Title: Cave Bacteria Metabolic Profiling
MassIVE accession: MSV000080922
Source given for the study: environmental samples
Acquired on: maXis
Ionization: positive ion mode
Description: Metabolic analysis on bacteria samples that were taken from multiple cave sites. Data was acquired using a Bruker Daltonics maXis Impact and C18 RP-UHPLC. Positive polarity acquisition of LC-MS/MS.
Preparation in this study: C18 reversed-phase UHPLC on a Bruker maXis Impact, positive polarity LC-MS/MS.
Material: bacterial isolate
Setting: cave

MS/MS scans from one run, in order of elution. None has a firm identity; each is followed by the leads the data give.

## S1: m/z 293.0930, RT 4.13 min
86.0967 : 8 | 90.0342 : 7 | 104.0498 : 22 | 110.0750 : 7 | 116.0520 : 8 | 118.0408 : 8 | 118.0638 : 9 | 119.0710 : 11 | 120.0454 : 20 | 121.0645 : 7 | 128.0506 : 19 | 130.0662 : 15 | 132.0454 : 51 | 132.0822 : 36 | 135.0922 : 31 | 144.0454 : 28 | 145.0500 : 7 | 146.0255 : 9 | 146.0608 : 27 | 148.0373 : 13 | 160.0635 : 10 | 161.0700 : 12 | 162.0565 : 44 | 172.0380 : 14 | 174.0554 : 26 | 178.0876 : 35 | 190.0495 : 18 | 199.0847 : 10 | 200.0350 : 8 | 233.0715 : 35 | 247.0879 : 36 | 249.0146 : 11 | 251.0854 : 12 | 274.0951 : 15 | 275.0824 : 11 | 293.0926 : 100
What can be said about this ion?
Fragment formulas: 247.0879 C16H11N2O+, 233.0715 C15H9N2O+, 162.0565 C9H8NO2+, 132.0454 C8H6NO+. Likely formula C17H12N2O3 ([M+H]+, ion C17H13N2O3+).
Chance of each structure: O=C1CC2(O)c3ccccc3N3C(=O)c4ccccc4N1C32 as [M+H]+, p=0.17 | 2-[(2,5-dioxo-1-phenylpyrrolidin-3-yl)amino]benzoic acid, O=C(O)c1ccccc1NC1CC(=O)N(c2ccccc2)C1=O as [M+H-H2O]+, p=0.07 | 3-(1,2-benzoxazol-3-yl)-1-phenylpyrrolidine-2,5-dione, O=C1CC(c2noc3ccccc23)C(=O)N1c1ccccc1 as [M+H]+, p=0.04 | other, p=0.72

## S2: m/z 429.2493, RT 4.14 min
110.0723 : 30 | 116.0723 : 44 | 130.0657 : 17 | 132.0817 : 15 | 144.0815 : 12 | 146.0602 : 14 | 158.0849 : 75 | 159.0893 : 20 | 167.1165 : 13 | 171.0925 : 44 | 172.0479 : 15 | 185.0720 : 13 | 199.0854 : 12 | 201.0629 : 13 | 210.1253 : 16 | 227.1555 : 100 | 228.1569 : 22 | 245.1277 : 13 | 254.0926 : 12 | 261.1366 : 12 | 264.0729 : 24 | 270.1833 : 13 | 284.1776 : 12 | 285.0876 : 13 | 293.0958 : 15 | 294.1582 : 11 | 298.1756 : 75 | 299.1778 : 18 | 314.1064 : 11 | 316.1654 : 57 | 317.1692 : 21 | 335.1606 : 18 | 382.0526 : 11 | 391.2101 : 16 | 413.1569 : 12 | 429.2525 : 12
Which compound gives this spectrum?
Likely formula C23H32N4O4 ([M+H]+, ion C23H33N4O4+). A better scan would help confirm this.

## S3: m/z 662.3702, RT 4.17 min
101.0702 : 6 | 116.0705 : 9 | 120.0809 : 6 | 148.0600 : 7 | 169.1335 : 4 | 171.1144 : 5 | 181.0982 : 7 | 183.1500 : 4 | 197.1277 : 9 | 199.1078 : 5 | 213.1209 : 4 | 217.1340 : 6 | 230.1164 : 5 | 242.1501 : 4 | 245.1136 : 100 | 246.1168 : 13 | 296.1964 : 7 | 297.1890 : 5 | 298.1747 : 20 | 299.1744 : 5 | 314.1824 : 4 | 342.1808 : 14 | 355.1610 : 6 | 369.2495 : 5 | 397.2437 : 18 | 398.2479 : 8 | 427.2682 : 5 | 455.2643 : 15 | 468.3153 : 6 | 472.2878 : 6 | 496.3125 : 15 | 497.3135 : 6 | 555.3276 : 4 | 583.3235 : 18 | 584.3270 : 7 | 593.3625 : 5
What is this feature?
Low-mass fragments fit 116.0705 C5H10NO2+, 101.0702 C4H9N2O+.

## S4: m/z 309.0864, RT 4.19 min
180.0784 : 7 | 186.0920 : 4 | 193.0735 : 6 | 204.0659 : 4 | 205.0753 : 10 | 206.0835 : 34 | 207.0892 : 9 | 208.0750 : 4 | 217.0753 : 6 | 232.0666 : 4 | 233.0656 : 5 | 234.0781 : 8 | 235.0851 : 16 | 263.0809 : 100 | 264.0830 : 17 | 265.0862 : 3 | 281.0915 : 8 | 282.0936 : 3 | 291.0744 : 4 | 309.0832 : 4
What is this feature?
Peaks explained: 263.0809 C16H11N2O2+, 235.0851 C15H11N2O+, 205.0753 C14H9N2+. Likely Flazin, O=C(O)c1cc2c([nH]c3ccccc32)c(-c2ccc(CO)o2)n1 (C17H12N2O4, [M+H]+). Likely class: Harmala alkaloids.
Chance of each structure for C17H12N2O4 [M+H]+: Flazin, O=C(O)c1cc2c([nH]c3ccccc32)c(-c2ccc(CO)o2)n1, p=0.80 | other, p=0.20

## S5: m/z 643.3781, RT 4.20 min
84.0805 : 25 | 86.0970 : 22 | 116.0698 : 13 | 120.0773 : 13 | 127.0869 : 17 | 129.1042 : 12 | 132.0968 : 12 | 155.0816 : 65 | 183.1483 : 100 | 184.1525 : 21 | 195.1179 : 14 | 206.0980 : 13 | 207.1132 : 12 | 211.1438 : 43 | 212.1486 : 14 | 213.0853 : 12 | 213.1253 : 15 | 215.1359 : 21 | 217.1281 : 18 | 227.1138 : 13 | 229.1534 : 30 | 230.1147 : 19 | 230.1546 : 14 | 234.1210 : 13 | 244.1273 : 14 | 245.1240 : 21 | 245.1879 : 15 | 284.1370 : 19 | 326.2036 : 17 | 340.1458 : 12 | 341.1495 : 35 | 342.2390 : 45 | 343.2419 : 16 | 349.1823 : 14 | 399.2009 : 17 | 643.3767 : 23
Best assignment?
Likely formula C33H50N6O7 ([M+H]+, ion C33H51N6O7+). A better scan would help confirm this.

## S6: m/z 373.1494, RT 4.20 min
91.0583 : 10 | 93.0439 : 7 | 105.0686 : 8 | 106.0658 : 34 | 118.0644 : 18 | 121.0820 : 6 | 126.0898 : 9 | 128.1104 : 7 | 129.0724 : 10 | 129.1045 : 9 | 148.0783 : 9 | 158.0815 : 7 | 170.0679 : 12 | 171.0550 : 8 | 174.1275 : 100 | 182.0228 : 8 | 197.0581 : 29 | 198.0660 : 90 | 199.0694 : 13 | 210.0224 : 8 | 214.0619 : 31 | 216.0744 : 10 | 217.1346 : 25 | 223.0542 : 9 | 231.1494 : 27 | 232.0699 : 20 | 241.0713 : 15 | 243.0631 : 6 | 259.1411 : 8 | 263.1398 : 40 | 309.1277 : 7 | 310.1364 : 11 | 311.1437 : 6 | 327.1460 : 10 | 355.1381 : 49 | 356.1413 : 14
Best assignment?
Peaks explained: 355.1381 C18H19N4O4+, 263.1398 C14H19N2O3+, 214.0619 C11H8N3O2+, 198.0660 C11H8N3O+, 174.1275 C12H16N+, 106.0658 C7H8N+. Ion formula probably C18H21N4O5+.

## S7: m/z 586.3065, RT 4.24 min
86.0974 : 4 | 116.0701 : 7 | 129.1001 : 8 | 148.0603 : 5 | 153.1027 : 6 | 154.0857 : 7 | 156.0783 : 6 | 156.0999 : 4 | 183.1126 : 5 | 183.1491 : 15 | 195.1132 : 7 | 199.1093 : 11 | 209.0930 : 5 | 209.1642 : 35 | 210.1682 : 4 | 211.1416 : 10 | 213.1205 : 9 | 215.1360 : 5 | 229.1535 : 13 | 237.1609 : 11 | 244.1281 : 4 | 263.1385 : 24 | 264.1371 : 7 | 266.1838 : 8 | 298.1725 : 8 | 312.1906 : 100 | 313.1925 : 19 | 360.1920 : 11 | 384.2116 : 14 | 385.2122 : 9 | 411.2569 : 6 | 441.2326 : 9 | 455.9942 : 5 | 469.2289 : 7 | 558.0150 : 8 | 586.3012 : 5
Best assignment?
Likely formula C26H43N5O10 ([M+H]+, ion C26H44N5O10+).

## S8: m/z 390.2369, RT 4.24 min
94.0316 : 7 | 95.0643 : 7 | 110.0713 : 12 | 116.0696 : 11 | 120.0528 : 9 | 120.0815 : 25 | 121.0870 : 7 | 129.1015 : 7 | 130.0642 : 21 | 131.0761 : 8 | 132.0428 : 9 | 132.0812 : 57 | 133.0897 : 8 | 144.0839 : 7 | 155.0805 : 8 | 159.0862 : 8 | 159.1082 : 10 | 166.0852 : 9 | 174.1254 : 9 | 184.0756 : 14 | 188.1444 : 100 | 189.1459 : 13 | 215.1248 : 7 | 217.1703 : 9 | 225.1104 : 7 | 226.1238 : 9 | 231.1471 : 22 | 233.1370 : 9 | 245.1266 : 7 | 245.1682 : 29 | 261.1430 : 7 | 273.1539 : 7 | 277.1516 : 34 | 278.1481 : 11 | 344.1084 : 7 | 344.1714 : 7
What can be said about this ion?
Ion formula probably C21H32N3O4+. A better scan would help confirm this.

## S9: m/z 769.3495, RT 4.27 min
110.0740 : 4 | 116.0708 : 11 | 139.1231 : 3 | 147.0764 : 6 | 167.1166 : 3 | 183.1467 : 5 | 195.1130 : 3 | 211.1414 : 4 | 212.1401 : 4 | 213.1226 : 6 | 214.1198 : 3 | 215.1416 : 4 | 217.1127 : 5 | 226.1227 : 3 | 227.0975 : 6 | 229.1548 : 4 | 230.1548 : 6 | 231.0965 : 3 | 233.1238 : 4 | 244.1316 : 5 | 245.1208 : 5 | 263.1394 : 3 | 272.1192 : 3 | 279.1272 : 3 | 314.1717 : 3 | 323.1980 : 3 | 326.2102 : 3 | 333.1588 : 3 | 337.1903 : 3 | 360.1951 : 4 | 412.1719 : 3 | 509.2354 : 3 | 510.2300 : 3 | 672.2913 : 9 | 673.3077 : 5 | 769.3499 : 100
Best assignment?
Likely formula C39H50N6O9 ([M+Na]+, ion C39H50N6NaO9+). Likely class: Polypeptides. Another ion of the same compound would help confirm this.

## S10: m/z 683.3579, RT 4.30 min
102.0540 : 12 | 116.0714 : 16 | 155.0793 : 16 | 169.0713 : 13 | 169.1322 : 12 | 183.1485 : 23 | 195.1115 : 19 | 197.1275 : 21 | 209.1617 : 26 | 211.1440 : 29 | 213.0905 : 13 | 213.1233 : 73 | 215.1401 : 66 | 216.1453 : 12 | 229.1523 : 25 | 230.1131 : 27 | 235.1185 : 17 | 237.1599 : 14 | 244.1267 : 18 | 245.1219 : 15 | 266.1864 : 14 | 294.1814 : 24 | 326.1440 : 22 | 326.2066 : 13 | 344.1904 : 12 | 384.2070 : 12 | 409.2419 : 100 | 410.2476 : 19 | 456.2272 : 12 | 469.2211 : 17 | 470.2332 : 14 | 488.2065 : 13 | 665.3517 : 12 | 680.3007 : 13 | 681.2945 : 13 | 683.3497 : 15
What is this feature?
Mass differences fit H2O to 665.3517. Low-mass fragments fit 116.0714 C5H10NO2+, 102.0540 C4H8NO2+.

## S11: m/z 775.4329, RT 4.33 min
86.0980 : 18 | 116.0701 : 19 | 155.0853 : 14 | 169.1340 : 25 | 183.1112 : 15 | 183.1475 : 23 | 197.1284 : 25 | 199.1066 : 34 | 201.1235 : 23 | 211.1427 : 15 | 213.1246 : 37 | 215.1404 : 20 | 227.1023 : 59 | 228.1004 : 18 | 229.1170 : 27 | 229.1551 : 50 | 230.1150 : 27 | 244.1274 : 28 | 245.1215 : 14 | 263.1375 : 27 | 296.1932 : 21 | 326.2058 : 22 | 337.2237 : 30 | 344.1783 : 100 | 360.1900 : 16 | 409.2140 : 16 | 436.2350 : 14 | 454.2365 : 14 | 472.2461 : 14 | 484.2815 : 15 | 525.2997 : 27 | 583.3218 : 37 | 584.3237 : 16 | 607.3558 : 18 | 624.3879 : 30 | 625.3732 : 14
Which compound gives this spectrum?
Ion formula probably C40H60N6NaO8+. Another ion of the same compound would help confirm this.

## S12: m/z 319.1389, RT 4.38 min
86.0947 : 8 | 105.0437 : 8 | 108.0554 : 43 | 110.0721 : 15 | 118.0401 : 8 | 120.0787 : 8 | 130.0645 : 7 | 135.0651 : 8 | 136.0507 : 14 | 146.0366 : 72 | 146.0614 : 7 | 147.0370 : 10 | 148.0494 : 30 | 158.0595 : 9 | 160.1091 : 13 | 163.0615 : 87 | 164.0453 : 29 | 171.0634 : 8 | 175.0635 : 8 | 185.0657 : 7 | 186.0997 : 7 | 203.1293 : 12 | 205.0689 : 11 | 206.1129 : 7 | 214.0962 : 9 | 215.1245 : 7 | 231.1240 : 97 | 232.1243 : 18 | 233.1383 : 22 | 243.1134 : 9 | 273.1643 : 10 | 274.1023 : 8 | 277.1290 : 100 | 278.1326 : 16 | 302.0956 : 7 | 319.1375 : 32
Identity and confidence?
Peaks explained: 277.1290 C13H17N4O3+, 231.1240 C12H15N4O+, 163.0615 C7H7N4O+, 108.0554 C5H6N3+. Likely formula C15H18N4O4 ([M+H]+, ion C15H19N4O4+).

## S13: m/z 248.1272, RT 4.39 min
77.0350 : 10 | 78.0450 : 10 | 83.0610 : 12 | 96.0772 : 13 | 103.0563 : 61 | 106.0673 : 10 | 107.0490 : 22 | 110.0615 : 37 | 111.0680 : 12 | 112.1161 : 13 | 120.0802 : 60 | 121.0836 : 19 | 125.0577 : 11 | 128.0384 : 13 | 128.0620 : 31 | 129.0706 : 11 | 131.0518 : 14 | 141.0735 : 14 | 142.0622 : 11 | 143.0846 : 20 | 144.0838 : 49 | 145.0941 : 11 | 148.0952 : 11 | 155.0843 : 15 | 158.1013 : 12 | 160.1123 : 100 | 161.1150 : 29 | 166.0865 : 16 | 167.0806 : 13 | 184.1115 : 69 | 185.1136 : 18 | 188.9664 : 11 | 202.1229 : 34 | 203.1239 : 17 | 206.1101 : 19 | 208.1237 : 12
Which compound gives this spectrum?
Fragments: 184.1115 C13H14N+, 160.1123 C11H14N+, 120.0802 C8H10N+, 110.0615 C6H8NO+. Likely formula C14H17NO3 ([M+H]+, ion C14H18NO3+).
Chance of each structure for C14H17NO3 [M+H]+: 2-(4-oxopent-2-en-2-ylamino)-3-phenylpropanoic acid, CC(=O)C=C(C)NC(Cc1ccccc1)C(=O)O, p=0.13 | 2-(4-oxopentan-2-ylideneamino)-3-phenylpropanoic acid, CC(=O)CC(C)=NC(Cc1ccccc1)C(=O)O, p=0.03 | other, p=0.84

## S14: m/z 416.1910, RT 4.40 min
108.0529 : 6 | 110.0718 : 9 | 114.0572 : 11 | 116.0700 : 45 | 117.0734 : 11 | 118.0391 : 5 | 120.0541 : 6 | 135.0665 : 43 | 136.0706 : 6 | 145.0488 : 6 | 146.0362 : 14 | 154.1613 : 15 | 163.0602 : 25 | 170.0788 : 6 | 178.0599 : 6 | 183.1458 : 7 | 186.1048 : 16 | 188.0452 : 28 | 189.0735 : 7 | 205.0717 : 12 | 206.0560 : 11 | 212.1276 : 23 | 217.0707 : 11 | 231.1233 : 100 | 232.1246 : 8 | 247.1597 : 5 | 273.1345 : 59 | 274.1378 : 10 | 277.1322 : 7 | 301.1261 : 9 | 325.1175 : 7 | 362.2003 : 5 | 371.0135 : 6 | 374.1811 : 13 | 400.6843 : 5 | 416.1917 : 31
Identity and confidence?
Tentative formulas, best first: C19H30NO9+ 0.39. Mass differences fit C2H2O to 374.1811. Low-mass fragments fit 116.0700 C5H10NO2+.

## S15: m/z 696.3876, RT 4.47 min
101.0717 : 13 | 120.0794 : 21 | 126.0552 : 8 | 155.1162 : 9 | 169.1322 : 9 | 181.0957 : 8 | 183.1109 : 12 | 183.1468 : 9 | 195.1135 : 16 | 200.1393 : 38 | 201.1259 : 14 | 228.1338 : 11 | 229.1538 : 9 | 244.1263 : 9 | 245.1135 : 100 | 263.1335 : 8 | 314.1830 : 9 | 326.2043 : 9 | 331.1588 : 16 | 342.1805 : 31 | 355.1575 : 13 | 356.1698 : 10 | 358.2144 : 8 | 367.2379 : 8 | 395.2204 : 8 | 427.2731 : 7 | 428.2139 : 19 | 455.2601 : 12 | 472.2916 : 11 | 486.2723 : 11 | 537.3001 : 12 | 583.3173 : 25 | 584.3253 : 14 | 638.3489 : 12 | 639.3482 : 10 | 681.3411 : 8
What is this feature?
Low-mass fragments fit 101.0717 C4H9N2O+.

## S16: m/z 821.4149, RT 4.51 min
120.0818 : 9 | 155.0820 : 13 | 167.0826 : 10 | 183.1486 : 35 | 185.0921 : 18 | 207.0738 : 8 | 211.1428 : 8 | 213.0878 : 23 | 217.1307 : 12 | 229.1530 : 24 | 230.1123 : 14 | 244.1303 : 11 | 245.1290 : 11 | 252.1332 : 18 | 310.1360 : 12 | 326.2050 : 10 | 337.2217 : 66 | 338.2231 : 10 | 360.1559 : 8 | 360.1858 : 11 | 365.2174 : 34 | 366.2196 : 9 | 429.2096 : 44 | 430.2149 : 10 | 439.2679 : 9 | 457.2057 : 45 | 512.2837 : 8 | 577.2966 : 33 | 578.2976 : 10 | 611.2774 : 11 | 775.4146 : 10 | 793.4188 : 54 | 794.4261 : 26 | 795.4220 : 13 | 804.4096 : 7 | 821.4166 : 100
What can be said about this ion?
Main product ions: 217.1307 C8H17N4O3+, 185.0921 C8H13N2O3+, 183.1486 C10H19N2O+, 155.0820 C7H11N2O2+. Likely formula C41H56N8O10 ([M+H]+, ion C41H57N8O10+).
